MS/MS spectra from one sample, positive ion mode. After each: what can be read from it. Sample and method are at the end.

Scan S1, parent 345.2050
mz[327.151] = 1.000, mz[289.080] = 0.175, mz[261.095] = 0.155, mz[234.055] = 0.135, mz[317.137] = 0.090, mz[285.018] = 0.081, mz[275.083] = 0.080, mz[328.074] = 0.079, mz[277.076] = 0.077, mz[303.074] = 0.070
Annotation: Composition C21H29O4+; not identified further. This scan alone may not settle the call. Some main peaks are unassigned, so the spectrum may be mixed. It comes off at 180 s.

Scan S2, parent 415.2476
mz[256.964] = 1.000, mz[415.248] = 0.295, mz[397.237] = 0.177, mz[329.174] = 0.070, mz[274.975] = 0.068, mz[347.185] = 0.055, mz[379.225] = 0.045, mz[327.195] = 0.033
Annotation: C25H35O5+; most likely C25H34O5 as [M+H]+. No structure assigned. Some main peaks are unassigned, so the spectrum may be mixed. It comes off at 181 s.

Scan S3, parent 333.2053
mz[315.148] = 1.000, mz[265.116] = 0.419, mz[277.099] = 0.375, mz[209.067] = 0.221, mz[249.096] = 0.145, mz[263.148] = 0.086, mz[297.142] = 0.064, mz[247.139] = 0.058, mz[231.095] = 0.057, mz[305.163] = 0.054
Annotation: Composition C20H29O4+; not identified further. This scan alone may not settle the call. Some main peaks are unassigned, so the spectrum may be mixed. It comes off at 183 s.

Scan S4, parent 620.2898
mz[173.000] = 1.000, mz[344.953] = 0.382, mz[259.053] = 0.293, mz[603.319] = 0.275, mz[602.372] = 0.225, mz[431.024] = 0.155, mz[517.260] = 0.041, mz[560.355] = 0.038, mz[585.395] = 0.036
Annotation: Best ion formula, uncertain: C28H46NO14+. This scan alone may not settle the call. Some main peaks are unassigned, so the spectrum may be mixed. It comes off at 185 s.

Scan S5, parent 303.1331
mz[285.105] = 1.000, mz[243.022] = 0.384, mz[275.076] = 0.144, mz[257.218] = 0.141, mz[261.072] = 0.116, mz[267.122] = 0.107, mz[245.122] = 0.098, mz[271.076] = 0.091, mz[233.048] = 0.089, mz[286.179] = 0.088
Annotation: Best ion formula, uncertain: C16H19N2O4+. This scan alone may not settle the call. Some main peaks are unassigned, so the spectrum may be mixed. It comes off at 191 s.

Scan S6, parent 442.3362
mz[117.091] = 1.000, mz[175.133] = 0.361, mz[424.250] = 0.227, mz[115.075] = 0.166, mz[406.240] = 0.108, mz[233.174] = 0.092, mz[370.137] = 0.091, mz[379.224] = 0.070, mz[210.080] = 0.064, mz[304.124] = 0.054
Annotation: Likely PPG (7), CC(O)COC(C)COC(C)COC(C)COC(C)COC(C)COC(C)CO (C21H44O8, [M+NH4]+). It comes off at 195 s.
Ranked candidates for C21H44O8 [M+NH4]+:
PPG (7), CC(O)COC(C)COC(C)COC(C)COC(C)COC(C)COC(C)CO: 0.74
something else: 0.26
Annotated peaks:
233.174 = C12H25O4+
175.133 = C9H19O3+
117.091 = C6H13O2+
115.075 = C6H11O2+

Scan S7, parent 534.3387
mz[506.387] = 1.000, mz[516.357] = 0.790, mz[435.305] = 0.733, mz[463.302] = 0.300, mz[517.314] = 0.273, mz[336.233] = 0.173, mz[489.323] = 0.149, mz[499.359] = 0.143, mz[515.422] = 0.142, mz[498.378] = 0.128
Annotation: Best ion formula, uncertain: C26H44N7O5+. This scan alone may not settle the call. It comes off at 201 s.

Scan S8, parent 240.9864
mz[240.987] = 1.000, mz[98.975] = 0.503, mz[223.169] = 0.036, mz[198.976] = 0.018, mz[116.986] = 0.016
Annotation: Reads as inorganic or metal-containing ion. It comes off at 204 s.

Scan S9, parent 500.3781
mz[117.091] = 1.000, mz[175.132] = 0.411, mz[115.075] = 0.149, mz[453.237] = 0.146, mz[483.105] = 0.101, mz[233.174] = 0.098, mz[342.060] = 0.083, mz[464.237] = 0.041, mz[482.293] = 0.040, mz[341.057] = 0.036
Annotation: Likely PPG (8), CC(O)COC(C)COC(C)COC(C)COC(C)COC(C)COC(C)COC(C)CO (C24H50O9, [M+NH4]+). Class: Organooxygen compounds. It comes off at 205 s.
Ranked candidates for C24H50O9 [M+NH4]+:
PPG (8), CC(O)COC(C)COC(C)COC(C)COC(C)COC(C)COC(C)COC(C)CO: 0.87
something else: 0.13
Annotated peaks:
233.174 = C12H25O4+
175.132 = C9H19O3+
117.091 = C6H13O2+
115.075 = C6H11O2+

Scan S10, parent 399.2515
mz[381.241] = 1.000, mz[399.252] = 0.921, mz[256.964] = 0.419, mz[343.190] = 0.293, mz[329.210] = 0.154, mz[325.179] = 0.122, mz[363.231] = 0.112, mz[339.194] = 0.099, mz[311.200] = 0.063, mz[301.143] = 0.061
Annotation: C25H35O4+; most likely C25H34O4 as [M+H]+. No structure assigned. It comes off at 209 s.
Ranked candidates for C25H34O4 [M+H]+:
C=C(C)C1CC23C(=O)C(C(=O)C(C)C)=C(O)C(CC=C(C)C)(CC2C1(C)C)C3=O: 0.14
CC(C)=CCC1(CC=C(C)C)C(=O)C(C(=O)C(C)C)=C(O)C2=C1OC(C)(C)C=C2: 0.05
something else: 0.81
Annotated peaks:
399.252 = C25H35O4+ precursor
381.241 = C25H33O3+ loss of H2O
363.231 = C25H31O2+ loss of 2 H2O
343.190 = C21H27O4+ loss of C4H8
339.194 = C22H27O3+ loss of C3H8O
329.210 = C21H29O3+ loss of C4H6O
325.179 = C21H25O3+ loss of C4H10O
311.200 = C21H27O2+ loss of C4H8O2
301.143 = C18H21O4+ loss of C7H14

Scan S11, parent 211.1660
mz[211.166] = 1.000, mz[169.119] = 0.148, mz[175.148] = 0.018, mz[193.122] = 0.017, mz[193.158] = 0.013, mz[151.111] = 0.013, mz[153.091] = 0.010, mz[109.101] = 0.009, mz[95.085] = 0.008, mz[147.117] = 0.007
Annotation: Precursor loses C3H6 to 169.119. Small ions: 151.111 C10H15O+. Tentative formulas, best first: C11H24NaO2+ (38% of fragment height). It comes off at 211 s.

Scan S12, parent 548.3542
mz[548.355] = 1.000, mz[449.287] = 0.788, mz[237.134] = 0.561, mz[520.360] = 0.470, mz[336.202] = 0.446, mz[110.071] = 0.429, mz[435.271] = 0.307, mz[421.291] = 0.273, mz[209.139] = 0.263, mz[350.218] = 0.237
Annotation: C27H46N7O5+; most likely C27H45N7O5 as [M+H]+. No structure assigned. It comes off at 218 s.
Annotated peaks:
548.355 = C27H46N7O5+ precursor
520.360 = C26H46N7O4+ loss of CO
449.287 = C22H37N6O4+ loss of C5H9NO
435.271 = C21H35N6O4+
350.218 = C17H28N5O3+
336.202 = C16H26N5O3+
237.134 = C11H17N4O2+
209.139 = C10H17N4O+
110.071 = C5H8N3+

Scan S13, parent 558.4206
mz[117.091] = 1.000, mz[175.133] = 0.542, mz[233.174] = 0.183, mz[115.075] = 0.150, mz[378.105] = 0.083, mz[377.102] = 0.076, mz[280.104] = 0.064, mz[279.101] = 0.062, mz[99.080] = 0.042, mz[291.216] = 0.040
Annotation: [M+NH4]+ of C27H56O10; best candidate, uncertain: PPG (9), CC(O)COC(C)COC(C)COC(C)COC(C)COC(C)COC(C)COC(C)COC(C)CO. Class: Organooxygen compounds. It comes off at 221 s.
Ranked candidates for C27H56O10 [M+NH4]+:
PPG (9), CC(O)COC(C)COC(C)COC(C)COC(C)COC(C)COC(C)COC(C)COC(C)CO: 0.66
something else: 0.34
Annotated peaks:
291.216 = C15H31O5+
233.174 = C12H25O4+
175.133 = C9H19O3+
117.091 = C6H13O2+
115.075 = C6H11O2+
99.080 = C6H11O+

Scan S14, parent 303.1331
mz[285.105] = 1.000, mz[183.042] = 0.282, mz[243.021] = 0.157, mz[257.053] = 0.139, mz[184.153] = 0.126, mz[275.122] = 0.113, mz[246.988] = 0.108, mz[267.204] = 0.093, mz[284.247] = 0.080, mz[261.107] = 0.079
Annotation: Best ion formula, uncertain: C16H19N2O4+. This scan alone may not settle the call. Some main peaks are unassigned, so the spectrum may be mixed. It comes off at 223 s.

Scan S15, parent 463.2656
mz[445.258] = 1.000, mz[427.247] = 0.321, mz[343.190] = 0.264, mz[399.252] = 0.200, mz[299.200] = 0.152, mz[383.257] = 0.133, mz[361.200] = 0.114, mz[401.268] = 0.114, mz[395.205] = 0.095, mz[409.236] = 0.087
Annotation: Tentative formulas, best first: C26H39O7+ (96% of fragment height). Under C26H39O7+: assigned ions: 445.258 C26H37O6+, 427.247 C26H35O5+, 409.236 C26H33O4+, 401.268 C25H37O4+, 399.252 C25H35O4+, 395.205 C21H31O7+, 383.257 C25H35O3+, 361.200 C21H29O5+, 343.190 C21H27O4+, 299.200 C20H27O2+. It comes off at 224 s.

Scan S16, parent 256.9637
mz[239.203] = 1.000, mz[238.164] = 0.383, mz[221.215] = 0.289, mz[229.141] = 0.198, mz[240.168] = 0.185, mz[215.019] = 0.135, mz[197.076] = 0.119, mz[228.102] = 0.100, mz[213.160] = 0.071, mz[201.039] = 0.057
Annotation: Reads as inorganic or metal-containing ion. This scan alone may not settle the call. It comes off at 228 s.

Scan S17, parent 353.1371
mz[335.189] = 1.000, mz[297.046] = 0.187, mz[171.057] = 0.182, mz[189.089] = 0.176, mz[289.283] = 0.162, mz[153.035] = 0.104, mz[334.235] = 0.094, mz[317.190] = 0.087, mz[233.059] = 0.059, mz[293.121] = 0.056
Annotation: Composition C21H21O5+; not identified further. This scan alone may not settle the call. Some main peaks are unassigned, so the spectrum may be mixed. It comes off at 235 s.

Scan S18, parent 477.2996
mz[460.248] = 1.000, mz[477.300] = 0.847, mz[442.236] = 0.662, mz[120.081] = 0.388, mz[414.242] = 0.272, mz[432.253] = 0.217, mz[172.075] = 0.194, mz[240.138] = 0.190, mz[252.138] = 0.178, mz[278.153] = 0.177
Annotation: Small ions: 120.081 C8H10N+. Commonly read as 120.081 (phenylalanine immonium), though other structures fit. It comes off at 237 s.

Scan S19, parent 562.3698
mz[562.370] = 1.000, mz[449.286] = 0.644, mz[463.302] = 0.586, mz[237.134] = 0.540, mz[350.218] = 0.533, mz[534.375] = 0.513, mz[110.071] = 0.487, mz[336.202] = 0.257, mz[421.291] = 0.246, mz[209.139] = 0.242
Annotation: C28H48N7O5+; most likely C28H47N7O5 as [M+H]+. No structure assigned. Class: Carboxylic acids and derivatives. It comes off at 238 s.
Annotated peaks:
562.370 = C28H48N7O5+ precursor
534.375 = C27H48N7O4+ loss of CO
463.302 = C23H39N6O4+ loss of C5H9NO
449.286 = C22H37N6O4+
421.291 = C21H37N6O3+
350.218 = C17H28N5O3+
336.202 = C16H26N5O3+
237.134 = C11H17N4O2+
209.139 = C10H17N4O+
110.071 = C5H8N3+

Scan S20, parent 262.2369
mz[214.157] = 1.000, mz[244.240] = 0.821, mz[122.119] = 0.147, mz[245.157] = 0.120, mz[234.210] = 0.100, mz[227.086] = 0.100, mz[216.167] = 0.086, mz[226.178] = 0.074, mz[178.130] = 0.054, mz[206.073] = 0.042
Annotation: Composition C14H32NO3+; not identified further. This scan alone may not settle the call. Some main peaks are unassigned, so the spectrum may be mixed. It comes off at 239 s.

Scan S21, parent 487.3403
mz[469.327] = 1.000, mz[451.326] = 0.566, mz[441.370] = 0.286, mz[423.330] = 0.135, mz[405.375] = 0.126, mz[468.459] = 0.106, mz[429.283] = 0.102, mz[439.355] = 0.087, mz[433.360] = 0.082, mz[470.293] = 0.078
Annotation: C30H47O5+; most likely C30H46O5 as [M+H]+. No structure assigned. It comes off at 239 s.

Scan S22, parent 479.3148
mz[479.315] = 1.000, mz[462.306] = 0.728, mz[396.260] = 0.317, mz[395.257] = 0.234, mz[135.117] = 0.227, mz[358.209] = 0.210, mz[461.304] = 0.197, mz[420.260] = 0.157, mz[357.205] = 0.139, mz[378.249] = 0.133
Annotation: Best ion formula, uncertain: C31H43O4+. This ion alone may not settle the call. It comes off at 243 s.

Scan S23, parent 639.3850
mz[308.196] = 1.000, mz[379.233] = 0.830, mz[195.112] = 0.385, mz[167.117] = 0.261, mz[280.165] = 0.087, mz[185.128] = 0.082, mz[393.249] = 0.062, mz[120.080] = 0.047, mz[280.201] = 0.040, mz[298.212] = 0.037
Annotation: Best ion formula, uncertain: C34H51N6O6+. Class: Carboxylic acids and derivatives. It comes off at 245 s.
Annotated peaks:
393.249 = C20H33N4O4+
379.233 = C19H31N4O4+
308.196 = C16H26N3O3+
280.201 = C15H26N3O2+
280.165 = C14H22N3O3+
195.112 = C10H15N2O2+
185.128 = C9H17N2O2+
167.117 = C9H15N2O+
120.080 = C8H10N+

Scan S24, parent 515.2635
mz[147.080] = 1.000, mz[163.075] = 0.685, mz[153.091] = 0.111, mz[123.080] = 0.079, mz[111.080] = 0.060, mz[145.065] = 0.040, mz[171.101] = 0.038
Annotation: Tentative formulas, best first: C29H39O8+ (94% of fragment height). Under C29H39O8+: peaks explained: 163.075 C10H11O2+, 153.091 C9H13O2+, 147.080 C10H11O+, 123.080 C8H11O+, 111.080 C7H11O+. It comes off at 247 s.

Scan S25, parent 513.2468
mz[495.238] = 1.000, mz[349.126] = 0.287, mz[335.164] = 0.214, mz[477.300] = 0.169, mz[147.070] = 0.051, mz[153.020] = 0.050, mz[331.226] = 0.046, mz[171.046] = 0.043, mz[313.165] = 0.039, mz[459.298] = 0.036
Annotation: Best ion formula, uncertain: C29H37O8+. It comes off at 249 s.
Annotated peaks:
495.238 = C29H35O7+ loss of H2O
349.126 = C18H21O7+
335.164 = C22H23O3+
331.226 = C21H31O3+

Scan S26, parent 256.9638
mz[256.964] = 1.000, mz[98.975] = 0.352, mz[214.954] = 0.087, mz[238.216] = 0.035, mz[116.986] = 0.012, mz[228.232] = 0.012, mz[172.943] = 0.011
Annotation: Reads as inorganic or metal-containing ion. It comes off at 251 s.

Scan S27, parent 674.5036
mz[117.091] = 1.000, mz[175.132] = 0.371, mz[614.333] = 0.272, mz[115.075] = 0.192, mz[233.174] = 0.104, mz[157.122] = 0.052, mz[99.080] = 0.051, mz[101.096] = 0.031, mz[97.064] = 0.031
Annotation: Likely PPG (11), CC(O)COC(C)COC(C)COC(C)COC(C)COC(C)COC(C)COC(C)COC(C)COC(C)COC(C)CO (C33H68O12, [M+NH4]+). Class: Organooxygen compounds. It comes off at 255 s.
Ranked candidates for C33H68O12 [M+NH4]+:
PPG (11), CC(O)COC(C)COC(C)COC(C)COC(C)COC(C)COC(C)COC(C)COC(C)COC(C)COC(C)CO: 0.70
something else: 0.30
Annotated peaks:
233.174 = C12H25O4+
175.132 = C9H19O3+
157.122 = C9H17O2+
117.091 = C6H13O2+
115.075 = C6H11O2+
99.080 = C6H11O+

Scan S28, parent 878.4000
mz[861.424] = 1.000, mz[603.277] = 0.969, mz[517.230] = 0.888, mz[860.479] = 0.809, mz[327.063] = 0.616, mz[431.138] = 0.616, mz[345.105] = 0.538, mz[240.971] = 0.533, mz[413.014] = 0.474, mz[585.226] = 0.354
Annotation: Best ion formula, uncertain: C40H64NO20+. This ion alone may not settle the call. It comes off at 263 s.
Annotated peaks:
585.226 = C23H39NO16+•
517.230 = C27H35NO9+•
431.138 = C15H27O14+
345.105 = C14H19NO9+•
327.063 = C21H11O4+

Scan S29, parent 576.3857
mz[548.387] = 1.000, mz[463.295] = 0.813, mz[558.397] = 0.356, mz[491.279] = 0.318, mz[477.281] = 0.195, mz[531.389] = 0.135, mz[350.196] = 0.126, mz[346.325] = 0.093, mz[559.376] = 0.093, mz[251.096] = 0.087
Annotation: Best ion formula, uncertain: C29H50N7O5+. This scan alone may not settle the call. It comes off at 266 s.

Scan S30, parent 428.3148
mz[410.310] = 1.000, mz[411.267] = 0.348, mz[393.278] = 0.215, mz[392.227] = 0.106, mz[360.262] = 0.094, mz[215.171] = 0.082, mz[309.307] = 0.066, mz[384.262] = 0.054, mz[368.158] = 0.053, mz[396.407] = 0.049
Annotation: Best ion formula, uncertain: C27H42NO3+. It comes off at 268 s.

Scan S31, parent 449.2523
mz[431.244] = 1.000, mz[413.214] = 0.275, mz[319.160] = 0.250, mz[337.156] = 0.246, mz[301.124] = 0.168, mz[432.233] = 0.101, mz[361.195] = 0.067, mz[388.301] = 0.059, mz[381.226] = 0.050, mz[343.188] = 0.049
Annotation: Best ion formula, uncertain: C25H37O7+. This scan alone may not settle the call. Some main peaks are unassigned, so the spectrum may be mixed. It comes off at 270 s.

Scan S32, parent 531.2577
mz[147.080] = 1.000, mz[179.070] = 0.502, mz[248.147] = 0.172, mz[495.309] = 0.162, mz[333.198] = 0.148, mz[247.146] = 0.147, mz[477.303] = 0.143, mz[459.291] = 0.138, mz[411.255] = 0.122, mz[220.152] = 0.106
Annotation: Unknown. It comes off at 273 s.

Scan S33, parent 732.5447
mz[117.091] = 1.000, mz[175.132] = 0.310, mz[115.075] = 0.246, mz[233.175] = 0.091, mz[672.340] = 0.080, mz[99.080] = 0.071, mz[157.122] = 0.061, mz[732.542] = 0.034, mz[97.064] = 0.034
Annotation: Likely PPG (12), CC(O)COC(C)COC(C)COC(C)COC(C)COC(C)COC(C)COC(C)COC(C)COC(C)COC(C)COC(C)CO (C36H74O13, [M+NH4]+). It comes off at 275 s.
Ranked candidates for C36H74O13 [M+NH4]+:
PPG (12), CC(O)COC(C)COC(C)COC(C)COC(C)COC(C)COC(C)COC(C)COC(C)COC(C)COC(C)COC(C)CO: 0.89
something else: 0.11
Annotated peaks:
732.542 = C36H78NO13+ precursor
233.175 = C12H25O4+
175.132 = C9H19O3+
157.122 = C9H17O2+
117.091 = C6H13O2+
115.075 = C6H11O2+
99.080 = C6H11O+

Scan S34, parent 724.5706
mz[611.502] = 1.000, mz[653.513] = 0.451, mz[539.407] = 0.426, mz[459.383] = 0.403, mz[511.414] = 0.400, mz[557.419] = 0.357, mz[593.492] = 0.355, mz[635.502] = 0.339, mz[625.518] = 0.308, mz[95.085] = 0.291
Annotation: Small ions: 95.085 C7H11+. It comes off at 277 s.

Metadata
Source given for the study: soil microbial community
Instrument: LTQ Orbitrap Velos Pro
Treatment: dry soil, no rewetting
Method: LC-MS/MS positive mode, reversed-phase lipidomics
Material: arid grassland soil
Time: 0 min after wet-up
Dataset: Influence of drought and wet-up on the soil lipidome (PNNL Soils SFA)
Tags: soil lipidomics, drought, wet-up
